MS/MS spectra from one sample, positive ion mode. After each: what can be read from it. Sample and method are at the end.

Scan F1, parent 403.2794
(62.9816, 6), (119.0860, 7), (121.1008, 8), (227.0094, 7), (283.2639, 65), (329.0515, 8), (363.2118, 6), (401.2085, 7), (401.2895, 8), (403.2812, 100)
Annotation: Low-mass fragments fit 121.1008 C9H13+, 119.0860 C9H11+. Tentative formulas, best first: C25H39O4+ (score 0.13, explains 42%). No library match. Observed at 8.2 min.

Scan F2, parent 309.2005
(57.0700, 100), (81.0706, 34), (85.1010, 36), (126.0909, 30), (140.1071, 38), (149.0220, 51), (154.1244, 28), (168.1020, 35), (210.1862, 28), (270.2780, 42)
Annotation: Low-mass fragments fit 85.1010 C6H13+, 81.0706 C6H9+, 57.0700 C4H9+. No formula scored well. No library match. Observed at 9.3 min.

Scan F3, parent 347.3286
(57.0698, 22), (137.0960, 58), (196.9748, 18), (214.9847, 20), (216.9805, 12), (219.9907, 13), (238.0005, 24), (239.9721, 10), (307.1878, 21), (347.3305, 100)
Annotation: Low-mass fragments fit 57.0698 C4H9+. No formula scored well. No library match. Observed at 8.4 min.

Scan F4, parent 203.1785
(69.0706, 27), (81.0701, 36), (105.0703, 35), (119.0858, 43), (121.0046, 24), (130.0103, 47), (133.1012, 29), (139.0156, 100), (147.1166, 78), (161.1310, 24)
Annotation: Ion formula C15H23+; adduct and structure open. Observed at 8.5 min.
Annotated peaks: m/z 69.0706 C5H9+ | m/z 81.0701 C6H9+ | m/z 105.0703 C8H9+ loss of C7H14 | m/z 119.0858 C9H11+ loss of C6H12 | m/z 133.1012 C10H13+ loss of C5H10 | m/z 147.1166 C11H15+ loss of C4H8

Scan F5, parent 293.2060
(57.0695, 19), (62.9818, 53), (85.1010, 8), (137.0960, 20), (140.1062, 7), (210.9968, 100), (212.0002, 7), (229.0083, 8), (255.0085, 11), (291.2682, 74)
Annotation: Ion formula C16H30NaO3+; adduct and structure open. Another ion of the same compound would help confirm this. Some main peaks are unassigned, so the spectrum may be mixed. Observed at 8.7 min.

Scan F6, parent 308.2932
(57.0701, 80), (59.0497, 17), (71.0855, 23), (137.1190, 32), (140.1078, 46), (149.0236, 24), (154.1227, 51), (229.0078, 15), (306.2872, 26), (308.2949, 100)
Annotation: Tentative composition C20H38NO+. Observed at 8.9 min.
Annotated peaks: m/z 57.0701 C4H9+ | m/z 59.0497 C3H7O+ | m/z 71.0855 C5H11+ | m/z 140.1078 C8H14NO+ | m/z 154.1227 C9H16NO+ | m/z 308.2949 C20H38NO+ precursor

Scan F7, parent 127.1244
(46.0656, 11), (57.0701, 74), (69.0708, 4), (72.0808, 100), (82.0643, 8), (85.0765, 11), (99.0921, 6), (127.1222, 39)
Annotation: Ion C7H15N2+, likely [M+H]+ of C7H14N2; structure open. Observed at 8.9 min.
Annotated peaks: m/z 46.0656 C2H8N+ loss of C5H7N | m/z 57.0701 C4H9+ loss of C3H6N2 | m/z 69.0708 C5H9+ loss of C2H6N2 | m/z 72.0808 C4H10N+ loss of C3H5N | m/z 82.0643 C5H8N+ loss of C2H7N | m/z 85.0765 C4H9N2+ loss of C3H6 | m/z 99.0921 C5H11N2+ loss of C2H4 | m/z 127.1222 C7H15N2+ precursor

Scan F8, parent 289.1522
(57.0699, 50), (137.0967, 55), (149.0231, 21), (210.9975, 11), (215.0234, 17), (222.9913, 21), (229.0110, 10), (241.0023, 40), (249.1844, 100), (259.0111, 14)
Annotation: Ion formula C12H27NaO4P+; adduct and structure open. Another ion of the same compound would help confirm this. Some main peaks are unassigned, so the spectrum may be mixed. Observed at 8.4 min.

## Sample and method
Organism or sample type: Taonia atomaria
Mass spectrometer: LCMS-qTOF
Preparation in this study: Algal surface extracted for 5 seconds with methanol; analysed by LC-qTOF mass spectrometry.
Extract: methanol, 5 s surface rinse
Material: algal surface extract
Project: Taonia atomaria COHESION project surface extract
Keywords: Seaweed, Surface, Brown algae, Surface metabolites
MassIVE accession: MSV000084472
